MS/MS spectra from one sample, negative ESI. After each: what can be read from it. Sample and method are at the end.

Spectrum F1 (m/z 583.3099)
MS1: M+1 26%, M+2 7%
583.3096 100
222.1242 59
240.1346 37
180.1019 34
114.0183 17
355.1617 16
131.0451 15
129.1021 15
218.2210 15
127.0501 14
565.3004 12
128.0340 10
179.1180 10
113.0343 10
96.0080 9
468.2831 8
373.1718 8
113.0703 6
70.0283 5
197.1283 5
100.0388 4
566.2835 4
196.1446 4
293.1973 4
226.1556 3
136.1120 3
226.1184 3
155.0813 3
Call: No confident formula. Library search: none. Eluted at 5.4 min. Collision energy 40.

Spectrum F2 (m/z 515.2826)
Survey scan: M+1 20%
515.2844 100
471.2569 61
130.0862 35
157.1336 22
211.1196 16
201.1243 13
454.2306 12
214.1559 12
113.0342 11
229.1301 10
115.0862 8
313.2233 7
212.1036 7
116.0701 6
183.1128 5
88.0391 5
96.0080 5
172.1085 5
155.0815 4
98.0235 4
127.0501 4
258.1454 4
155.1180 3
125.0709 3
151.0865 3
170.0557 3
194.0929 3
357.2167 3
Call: No confident formula. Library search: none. Eluted at 5.5 min. Collision energy 40.

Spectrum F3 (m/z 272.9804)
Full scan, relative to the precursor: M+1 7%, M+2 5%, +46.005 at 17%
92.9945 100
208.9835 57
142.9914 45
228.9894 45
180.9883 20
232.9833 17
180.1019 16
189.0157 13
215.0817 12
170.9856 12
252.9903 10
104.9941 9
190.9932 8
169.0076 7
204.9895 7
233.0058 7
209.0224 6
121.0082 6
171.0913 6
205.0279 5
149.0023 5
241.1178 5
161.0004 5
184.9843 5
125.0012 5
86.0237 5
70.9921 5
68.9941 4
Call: Losses from the precursor: CO2 to 228.9894. No confident formula. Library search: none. Eluted at 5.5 min. Collision energy 40.

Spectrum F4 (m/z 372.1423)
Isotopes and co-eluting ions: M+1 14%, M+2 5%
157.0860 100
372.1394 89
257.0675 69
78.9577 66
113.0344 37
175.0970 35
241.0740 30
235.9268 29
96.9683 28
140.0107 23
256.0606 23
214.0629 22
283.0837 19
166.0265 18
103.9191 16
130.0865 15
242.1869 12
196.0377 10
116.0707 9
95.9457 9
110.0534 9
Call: No confident formula. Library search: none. Eluted at 5.5 min. Collision energy 40.

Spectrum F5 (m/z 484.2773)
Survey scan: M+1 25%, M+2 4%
484.2785 100 C22H38N5O7- (precursor)
454.2666 48 C21H36N5O6- (CH2O lost)
130.0861 38 C6H12NO2-
440.2520 35 C20H34N5O6- (C2H4O lost)
212.1396 35 C10H18N3O2-
143.1178 28 C7H15N2O-
134.0458 23
214.1558 22 C10H20N3O2-
78.9577 22
113.0705 18
311.2085 16
110.0349 15 C4H4N3O-
111.0185 14 C4H3N2O2-
187.1079 7 C8H15N2O3-
96.9682 7
127.0503 6 C5H7N2O2-
195.1122 5 C10H15N2O2-
116.0703 5 C5H10NO2-
74.0234 5
226.1551 5 C11H20N3O2-
169.0975 5 C8H13N2O2-
200.1398 5 C9H18N3O2-
297.1928 5
115.0863 4 C5H11N2O-
240.1355 4
184.1071 4 C8H14N3O2-
88.0393 4 C3H6NO2-
87.0548 3
Call: Tentative composition C22H38N5O7-. Another ion of the same compound would help confirm this. Estimated probability 0.73. Eluted at 5.4 min. Collision energy 40.

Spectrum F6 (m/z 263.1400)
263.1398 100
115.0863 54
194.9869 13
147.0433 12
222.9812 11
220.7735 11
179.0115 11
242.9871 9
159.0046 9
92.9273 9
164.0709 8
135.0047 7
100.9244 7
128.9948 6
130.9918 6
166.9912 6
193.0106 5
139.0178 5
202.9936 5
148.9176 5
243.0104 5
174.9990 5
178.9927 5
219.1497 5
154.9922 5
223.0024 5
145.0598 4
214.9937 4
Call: Likely Valylphenylalanine, CC(C)C(N)C(=O)NC(Cc1ccccc1)C(=O)O or a close isomer (C14H20N2O3, [M-H]-). The spectrum may be mixed. Eluted at 5.5 min. Collision energy 40.

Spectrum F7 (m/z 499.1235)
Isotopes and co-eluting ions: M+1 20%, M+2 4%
96.9683 100 H2O4P-
78.9578 84 O3P-
401.1461 80 C19H21N4O6- (H3PO4 lost)
499.1224 62 C19H24N4O10P- (precursor)
241.0727 51
285.0988 18
217.7737 17
242.0787 16
196.8940 14
217.7467 12
358.1345 9
243.0881 8
359.1360 6
311.1147 6
130.0865 5 C6H12NO2-
88.0390 5
198.0661 5 C11H8N3O-
178.8836 5
401.2059 4
Call: Tentative composition C19H24N4O10P-. Estimated probability 0.55. Eluted at 5.4 min. Collision energy 40.

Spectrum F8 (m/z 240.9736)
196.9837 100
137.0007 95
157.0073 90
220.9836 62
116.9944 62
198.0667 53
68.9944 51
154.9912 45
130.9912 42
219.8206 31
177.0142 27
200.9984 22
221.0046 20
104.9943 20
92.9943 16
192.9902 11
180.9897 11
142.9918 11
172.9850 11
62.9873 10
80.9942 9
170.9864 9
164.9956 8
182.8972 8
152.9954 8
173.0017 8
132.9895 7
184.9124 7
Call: Tentative composition C5F7O3-. The spectrum may be mixed. Eluted at 5.5 min. Collision energy 40.

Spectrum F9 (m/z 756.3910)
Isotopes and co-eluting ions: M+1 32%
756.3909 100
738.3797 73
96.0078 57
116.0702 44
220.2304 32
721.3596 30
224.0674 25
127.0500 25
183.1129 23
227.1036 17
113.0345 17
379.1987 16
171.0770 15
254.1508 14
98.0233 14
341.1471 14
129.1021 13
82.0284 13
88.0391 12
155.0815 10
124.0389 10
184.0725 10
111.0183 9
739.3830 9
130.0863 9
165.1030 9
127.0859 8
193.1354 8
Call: Losses from the precursor: H2O to 738.3797. No confident formula. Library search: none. Eluted at 5.5 min. Collision energy 40.

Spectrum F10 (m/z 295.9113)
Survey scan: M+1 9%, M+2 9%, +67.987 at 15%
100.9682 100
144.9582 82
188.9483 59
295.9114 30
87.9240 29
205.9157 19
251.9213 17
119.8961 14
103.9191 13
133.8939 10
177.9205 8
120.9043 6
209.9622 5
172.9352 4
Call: Likely inorganic or metal-containing ion. Estimated probability 0.80. Eluted at 5.5 min. Collision energy 40.

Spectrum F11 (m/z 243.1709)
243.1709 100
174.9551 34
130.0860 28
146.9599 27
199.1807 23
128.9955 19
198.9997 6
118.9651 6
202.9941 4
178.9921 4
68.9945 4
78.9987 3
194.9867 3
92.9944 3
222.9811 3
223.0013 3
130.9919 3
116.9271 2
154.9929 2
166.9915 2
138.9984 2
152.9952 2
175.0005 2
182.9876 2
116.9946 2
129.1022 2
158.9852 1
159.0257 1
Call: Likely formula C12H24N2O3 ([M-H]-, ion C12H23N2O3-). The spectrum may be mixed. Eluted at 5.5 min. Collision energy 40.

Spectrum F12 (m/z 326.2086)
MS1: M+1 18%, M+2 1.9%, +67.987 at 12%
326.2084 100 C16H28N3O4- (precursor)
169.1336 23 C9H17N2O-
116.0704 17 C5H10NO2-
183.1493 14 C10H19N2O-
130.0862 10 C6H12NO2-
213.1237 7 C10H17N2O3-
141.1022 5 C7H13N2O-
155.1181 5 C8H15N2O-
129.1024 3 C6H13N2O-
209.1293 3 C11H17N2O2-
282.2192 3
181.1341 2 C10H17N2O-
167.1177 2 C9H15N2O-
227.1398 2 C11H19N2O3- (C5H9NO lost)
195.1137 1 C10H15N2O2-
115.0861 1 C5H11N2O-
113.0703 1
146.9370 1
166.1226 1 C10H16NO-
98.0597 1 C5H8NO-
Call: Likely formula C16H29N3O4 ([M-H]-, ion C16H28N3O4-). Estimated probability 1.00. Eluted at 5.4 min. Collision energy 40.
Chance of each structure for C16H29N3O4 [M-H]-: Ile-Pro-Val, CCC(C)C(N)C(=O)N1CCCC1C(=O)NC(C(=O)O)C(C)C (18%) | Leu-Pro-Val, CC(C)CC(N)C(=O)N1CCCC1C(=O)NC(C(=O)O)C(C)C (4%) | not listed (78%)

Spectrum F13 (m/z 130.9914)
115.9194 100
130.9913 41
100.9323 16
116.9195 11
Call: Likely inorganic or metal-containing ion. Estimated probability 0.80. The spectrum may be mixed. Eluted at 5.4 min. Collision energy 40.

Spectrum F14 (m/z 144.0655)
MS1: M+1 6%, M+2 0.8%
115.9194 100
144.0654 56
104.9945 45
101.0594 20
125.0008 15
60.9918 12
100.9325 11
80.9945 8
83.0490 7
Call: Tentative composition C6H10NO3-. This spectrum alone may not be enough to confirm it. Some main peaks are unassigned, so the spectrum may be mixed. Eluted at 5.5 min. Collision energy 40.

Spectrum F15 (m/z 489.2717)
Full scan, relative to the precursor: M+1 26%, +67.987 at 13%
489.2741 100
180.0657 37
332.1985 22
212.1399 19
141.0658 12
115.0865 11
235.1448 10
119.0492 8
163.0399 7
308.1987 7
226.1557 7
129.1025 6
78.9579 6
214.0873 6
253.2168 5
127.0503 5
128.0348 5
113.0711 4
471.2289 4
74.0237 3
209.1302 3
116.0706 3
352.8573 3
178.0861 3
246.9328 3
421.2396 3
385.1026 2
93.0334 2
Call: No confident formula. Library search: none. Eluted at 5.5 min. Collision energy 40.

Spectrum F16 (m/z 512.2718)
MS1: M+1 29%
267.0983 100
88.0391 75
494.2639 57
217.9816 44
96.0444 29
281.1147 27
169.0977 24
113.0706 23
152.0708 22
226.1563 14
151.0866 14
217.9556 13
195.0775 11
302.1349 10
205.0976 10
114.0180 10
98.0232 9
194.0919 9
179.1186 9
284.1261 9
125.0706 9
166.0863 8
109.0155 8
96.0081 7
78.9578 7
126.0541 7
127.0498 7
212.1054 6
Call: No confident formula. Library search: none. Eluted at 5.4 min. Collision energy 40.

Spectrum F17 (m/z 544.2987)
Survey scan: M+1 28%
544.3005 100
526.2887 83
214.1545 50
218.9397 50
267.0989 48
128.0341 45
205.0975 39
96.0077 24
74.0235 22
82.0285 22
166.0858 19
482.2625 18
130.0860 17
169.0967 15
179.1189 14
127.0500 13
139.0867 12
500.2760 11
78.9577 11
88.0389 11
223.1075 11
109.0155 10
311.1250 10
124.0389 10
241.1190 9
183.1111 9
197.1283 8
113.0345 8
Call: Losses from the precursor: H2O to 526.2887. No confident formula. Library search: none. Eluted at 5.5 min. Collision energy 40.

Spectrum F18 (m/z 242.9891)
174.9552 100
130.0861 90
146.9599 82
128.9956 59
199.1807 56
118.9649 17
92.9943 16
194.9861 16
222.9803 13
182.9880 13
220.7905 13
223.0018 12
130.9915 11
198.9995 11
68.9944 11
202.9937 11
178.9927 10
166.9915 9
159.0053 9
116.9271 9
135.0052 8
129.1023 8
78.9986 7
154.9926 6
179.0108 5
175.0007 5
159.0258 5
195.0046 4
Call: No confident formula. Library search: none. The spectrum may be mixed. Eluted at 5.5 min. Collision energy 40.

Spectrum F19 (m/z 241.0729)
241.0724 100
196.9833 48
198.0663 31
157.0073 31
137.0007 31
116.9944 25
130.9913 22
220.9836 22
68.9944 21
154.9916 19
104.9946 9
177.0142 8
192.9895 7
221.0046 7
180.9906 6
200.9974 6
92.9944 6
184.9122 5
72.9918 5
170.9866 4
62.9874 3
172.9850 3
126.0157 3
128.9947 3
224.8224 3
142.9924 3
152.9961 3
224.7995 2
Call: Losses from the precursor: HNCO to 198.0663. No confident formula. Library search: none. The spectrum may be mixed. Eluted at 5.5 min. Collision energy 40.

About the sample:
Organism or sample type: Edwardsiella tarda
MS platform: Agilent 6470A
Medium: M9 minimal medium
Strain: ATCC 15947
Treatment: control (no arginine)
Material: Bacterial cells
Time: 5 h
Sample: chromatography: Normal phase; Agilent ZORBAX Eclipse Plus C18 (100 x 2.1 mm, 3.5 µm)
Project: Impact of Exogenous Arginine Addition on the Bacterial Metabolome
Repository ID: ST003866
